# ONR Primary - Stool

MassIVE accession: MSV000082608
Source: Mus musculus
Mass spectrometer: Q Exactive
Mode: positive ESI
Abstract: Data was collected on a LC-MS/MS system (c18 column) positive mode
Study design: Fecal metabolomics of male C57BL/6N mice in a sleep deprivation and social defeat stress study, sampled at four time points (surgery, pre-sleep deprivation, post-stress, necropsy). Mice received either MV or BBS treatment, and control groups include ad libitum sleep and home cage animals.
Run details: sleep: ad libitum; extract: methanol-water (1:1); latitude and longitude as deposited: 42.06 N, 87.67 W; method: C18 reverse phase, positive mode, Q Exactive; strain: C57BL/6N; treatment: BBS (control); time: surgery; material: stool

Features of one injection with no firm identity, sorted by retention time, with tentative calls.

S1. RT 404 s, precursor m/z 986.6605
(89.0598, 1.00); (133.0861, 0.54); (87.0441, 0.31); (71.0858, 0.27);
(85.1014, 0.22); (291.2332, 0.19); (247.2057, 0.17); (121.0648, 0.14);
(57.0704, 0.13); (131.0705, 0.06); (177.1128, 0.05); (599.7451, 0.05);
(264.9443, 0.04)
[M+NH4]+ of C49H92O18; best candidate, uncertain: CCCCCCCCCc1ccc(OCCOCCOCCOCCOCCOCCOCCOCCOCCOCCOCCOCCOCCOCCOCCOCCOCCO)cc1.
Chance of each structure for C49H92O18 [M+NH4]+: 57% CCCCCCCCCc1ccc(OCCOCCOCCOCCOCCOCCOCCOCCOCCOCCOCCOCCOCCOCCOCCOCCOCCO)cc1; 43% something else
Annotated peaks: 57.0704: C4H9+; 71.0858: C5H11+; 85.1014: C6H13+; 87.0441: C4H7O2+; 89.0598: C4H9O2+; 121.0648: C8H9O+; 131.0705: C6H11O3+; 133.0861: C6H13O3+; 177.1128: C8H17O4+; 247.2057: C17H27O+

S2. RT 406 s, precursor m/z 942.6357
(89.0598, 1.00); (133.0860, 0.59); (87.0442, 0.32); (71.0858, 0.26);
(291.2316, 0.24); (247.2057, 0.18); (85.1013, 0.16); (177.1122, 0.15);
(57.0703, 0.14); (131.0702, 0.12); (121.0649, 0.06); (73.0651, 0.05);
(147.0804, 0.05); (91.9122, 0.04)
Tentatively CCCCCCCCCc1ccc(OCCOCCOCCOCCOCCOCCOCCOCCOCCOCCOCCOCCOCCOCCOCCOCCO)cc1 or a related isomer (C47H88O17, [M+NH4]+).
Chance of each structure for C47H88O17 [M+NH4]+: 37% CCCCCCCCCc1ccc(OCCOCCOCCOCCOCCOCCOCCOCCOCCOCCOCCOCCOCCOCCOCCOCCO)cc1; 7% CCCCCCC(C)(C)c1ccc(OCCOCCOCCOCCOCCOCCOCCOCCOCCOCCOCCOCCOCCOCCOCCOCCO)cc1; 6% CCCCCC(C)(CC)c1ccc(OCCOCCOCCOCCOCCOCCOCCOCCOCCOCCOCCOCCOCCOCCOCCOCCO)cc1; 6% CCCC(C)(CC(C)C)c1ccc(OCCOCCOCCOCCOCCOCCOCCOCCOCCOCCOCCOCCOCCOCCOCCOCCO)cc1; 44% something else
Annotated peaks: 57.0703: C4H9+; 71.0858: C5H11+; 73.0651: C4H9O+; 85.1013: C6H13+; 87.0442: C4H7O2+; 89.0598: C4H9O2+; 121.0649: C8H9O+; 131.0702: C6H11O3+; 133.0860: C6H13O3+; 147.0804: C10H11O+; 177.1122: C8H17O4+; 247.2057: C17H27O+; 291.2316: C19H31O2+

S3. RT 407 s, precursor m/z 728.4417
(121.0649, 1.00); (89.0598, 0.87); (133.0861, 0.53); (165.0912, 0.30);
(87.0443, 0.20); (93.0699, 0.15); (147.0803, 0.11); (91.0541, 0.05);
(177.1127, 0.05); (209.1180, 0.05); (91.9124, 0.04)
[M+NH4]+ of C34H62O15; best candidate, uncertain: OCCOCCOCCOCCOCCOCCOCCOCCOCCOCCOCCOCCOCCOCCOc1ccccc1. Class: Phenol ethers.
Chance of each structure for C34H62O15 [M+NH4]+: 63% OCCOCCOCCOCCOCCOCCOCCOCCOCCOCCOCCOCCOCCOCCOc1ccccc1; 37% something else
Annotated peaks: 87.0443: C4H7O2+; 89.0598: C4H9O2+; 91.0541: C7H7+; 93.0699: C7H9+; 121.0649: C8H9O+; 133.0861: C6H13O3+; 147.0803: C10H11O+; 165.0912: C10H13O2+; 177.1127: C8H17O4+; 209.1180: C12H17O3+

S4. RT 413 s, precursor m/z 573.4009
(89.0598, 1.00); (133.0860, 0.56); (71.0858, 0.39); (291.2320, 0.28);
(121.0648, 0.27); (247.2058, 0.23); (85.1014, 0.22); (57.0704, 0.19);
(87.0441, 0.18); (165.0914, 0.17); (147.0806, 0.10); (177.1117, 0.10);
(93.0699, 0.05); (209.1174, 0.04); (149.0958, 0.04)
Tentatively CCCCCCCCCc1ccc(OCCOCCOCCOCCOCCOCCOCCOCCO)cc1 or a related isomer (C31H56O9, [M+H]+).
Chance of each structure for C31H56O9 [M+H]+: 36% CCCCCCCCCc1ccc(OCCOCCOCCOCCOCCOCCOCCOCCO)cc1; 4% CCCCCCC(C)(C)c1ccc(OCCOCCOCCOCCOCCOCCOCCOCCO)cc1; 3% CCCCC(CCCC)c1ccc(OCCOCCOCCOCCOCCOCCOCCOCCO)cc1; 57% something else
Annotated peaks: 57.0704: C4H9+; 71.0858: C5H11+; 85.1014: C6H13+; 87.0441: C4H7O2+; 93.0699: C7H9+; 121.0648: C8H9O+; 147.0806: C10H11O+; 149.0958: C10H13O+; 165.0914: C10H13O2+; 209.1174: C12H17O3+; 247.2058: C17H27O+; 291.2320: C19H31O2+

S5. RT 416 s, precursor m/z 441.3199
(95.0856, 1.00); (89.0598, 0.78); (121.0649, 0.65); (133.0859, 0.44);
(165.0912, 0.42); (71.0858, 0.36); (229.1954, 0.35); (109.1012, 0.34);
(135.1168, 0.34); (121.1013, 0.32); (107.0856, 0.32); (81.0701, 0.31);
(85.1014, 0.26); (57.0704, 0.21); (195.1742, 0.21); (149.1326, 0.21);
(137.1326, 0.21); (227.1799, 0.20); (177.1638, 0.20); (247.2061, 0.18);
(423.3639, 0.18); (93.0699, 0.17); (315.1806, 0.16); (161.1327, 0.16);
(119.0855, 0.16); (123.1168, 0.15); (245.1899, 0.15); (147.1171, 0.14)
Ion formula probably C25H45O6+. This ion alone may not settle the call.
Annotated peaks: 57.0704: C4H9+; 71.0858: C5H11+; 81.0701: C6H9+; 85.1014: C6H13+; 93.0699: C7H9+; 95.0856: C7H11+; 107.0856: C8H11+; 109.1012: C8H13+; 119.0855: C9H11+; 121.0649: C8H9O+; 121.1013: C9H13+; 123.1168: C9H15+; 135.1168: C10H15+; 137.1326: C10H17+; 147.1171: C11H15+; 149.1326: C11H17+; 161.1327: C12H17+; 165.0912: C10H13O2+; 177.1638: C13H21+; 195.1742: C13H23O+; 227.1799: C17H23+; 229.1954: C17H25+; 247.2061: C17H27O+; 315.1806: C16H27O6+

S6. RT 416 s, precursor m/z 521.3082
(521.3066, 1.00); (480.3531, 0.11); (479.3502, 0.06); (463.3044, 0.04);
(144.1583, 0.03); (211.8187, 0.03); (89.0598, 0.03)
Composition C27H46NaO8+; not identified further. This ion alone may not settle the call.

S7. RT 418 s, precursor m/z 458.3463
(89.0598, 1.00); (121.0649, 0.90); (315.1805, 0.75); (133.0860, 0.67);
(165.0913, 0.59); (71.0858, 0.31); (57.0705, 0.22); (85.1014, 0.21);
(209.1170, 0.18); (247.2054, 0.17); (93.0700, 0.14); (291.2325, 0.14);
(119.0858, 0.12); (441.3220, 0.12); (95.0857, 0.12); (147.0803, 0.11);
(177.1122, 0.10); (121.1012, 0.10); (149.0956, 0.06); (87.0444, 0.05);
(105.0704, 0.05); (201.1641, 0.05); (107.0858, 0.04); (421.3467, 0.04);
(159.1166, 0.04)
Tentatively CCCCCCCCCc1ccc(OCCOCCOCCOCCOCCO)cc1 or a related isomer (C25H44O6, [M+NH4]+). Class: Benzene and substituted derivatives.
Chance of each structure for C25H44O6 [M+NH4]+: 28% CCCCCCC(C)(C)c1ccc(OCCOCCOCCOCCOCCO)cc1; 14% CCCCCCCCCc1ccc(OCCOCCOCCOCCOCCO)cc1; 58% something else
Annotated peaks: 57.0705: C4H9+; 71.0858: C5H11+; 85.1014: C6H13+; 87.0444: C4H7O2+; 93.0700: C7H9+; 95.0857: C7H11+; 105.0704: C8H9+; 107.0858: C8H11+; 119.0858: C9H11+; 121.0649: C8H9O+; 121.1012: C9H13+; 147.0803: C10H11O+; 149.0956: C10H13O+; 159.1166: C12H15+; 165.0913: C10H13O2+; 201.1641: C15H21+; 209.1170: C12H17O3+; 247.2054: C17H27O+; 315.1805: C16H27O6+; 441.3220: C25H45O6+ (NH3 lost)

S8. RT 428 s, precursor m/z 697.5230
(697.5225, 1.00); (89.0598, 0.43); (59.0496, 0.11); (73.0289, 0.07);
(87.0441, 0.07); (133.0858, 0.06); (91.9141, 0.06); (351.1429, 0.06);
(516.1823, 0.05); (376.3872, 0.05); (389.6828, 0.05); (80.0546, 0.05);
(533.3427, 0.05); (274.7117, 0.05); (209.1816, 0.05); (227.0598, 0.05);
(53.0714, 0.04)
Low-mass fragments fit 133.0858 C6H13O3+, 89.0598 C4H9O2+, 87.0441 C4H7O2+, 73.0289 C3H5O2+, 59.0496 C3H7O+. Possible markers: 89.0598 (polyethylene glycol unit). Candidate ion formulas, none certain: C40H73O9+ (47% of fragment height). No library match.

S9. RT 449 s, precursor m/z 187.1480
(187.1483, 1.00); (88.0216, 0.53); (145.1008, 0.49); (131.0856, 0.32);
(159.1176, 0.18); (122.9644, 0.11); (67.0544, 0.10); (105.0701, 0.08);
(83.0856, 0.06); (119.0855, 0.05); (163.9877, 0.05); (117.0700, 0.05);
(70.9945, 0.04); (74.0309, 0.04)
Composition C14H19+; not identified further.
Annotated peaks: 67.0544: C5H7+; 83.0856: C6H11+; 105.0701: C8H9+ (C6H10 lost); 117.0700: C9H9+ (C5H10 lost); 119.0855: C9H11+ (C5H8 lost); 131.0856: C10H11+ (C4H8 lost); 145.1008: C11H13+ (C3H6 lost); 159.1176: C12H15+ (C2H4 lost); 187.1483: precursor

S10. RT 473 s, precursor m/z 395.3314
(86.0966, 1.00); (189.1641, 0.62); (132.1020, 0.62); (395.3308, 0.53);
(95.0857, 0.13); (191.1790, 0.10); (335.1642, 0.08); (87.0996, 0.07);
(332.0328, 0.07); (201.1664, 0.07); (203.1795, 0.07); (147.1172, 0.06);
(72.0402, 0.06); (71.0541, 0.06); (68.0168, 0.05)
Low-mass fragments fit 147.1172 C11H15+, 132.1020 C6H14NO2+, 95.0857 C7H11+, 86.0966 C5H12N+. Possible markers: 86.0966 (leucine or isoleucine immonium). No confident formula. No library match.

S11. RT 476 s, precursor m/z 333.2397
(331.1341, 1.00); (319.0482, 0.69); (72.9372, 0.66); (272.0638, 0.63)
Composition C19H34NaO3+; not identified further. This ion alone may not settle the call.

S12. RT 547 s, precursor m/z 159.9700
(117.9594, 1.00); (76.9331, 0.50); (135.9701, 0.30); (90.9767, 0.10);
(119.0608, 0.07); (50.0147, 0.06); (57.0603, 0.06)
Reads as inorganic or metal-containing ion.

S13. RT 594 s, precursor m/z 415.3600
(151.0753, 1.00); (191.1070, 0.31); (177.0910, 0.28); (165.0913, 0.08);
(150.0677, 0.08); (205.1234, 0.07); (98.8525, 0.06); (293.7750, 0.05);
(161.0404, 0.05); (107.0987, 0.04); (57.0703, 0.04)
Low-mass fragments fit 165.0913 C10H13O2+. Candidate ion formulas, none certain: C25H51O2S+ (71% of fragment height). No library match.
